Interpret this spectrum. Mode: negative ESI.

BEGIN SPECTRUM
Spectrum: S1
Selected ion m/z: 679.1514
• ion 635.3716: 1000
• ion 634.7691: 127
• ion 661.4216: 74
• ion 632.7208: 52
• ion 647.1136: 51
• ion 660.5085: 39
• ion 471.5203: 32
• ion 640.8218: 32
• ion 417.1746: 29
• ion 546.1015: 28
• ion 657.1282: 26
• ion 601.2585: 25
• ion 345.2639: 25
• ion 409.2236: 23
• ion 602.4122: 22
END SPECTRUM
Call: Ion formula probably C30H31O18-. Much of the strong signal is not assigned to this ion. It comes off at 67.6 min. Collision energy 35.

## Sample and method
Listed for the study as a whole: Petroselinum crispum, blank sample
Instrument: LTQ-FT (Thermo Fisher Scientific)
Sample metadata: cultivar: Paramount; treatment: cultivation shelf grown, 15N labeled; tissue: shoot; organism: Petroselinum crispum
Project: LC-MS analysis of parsley
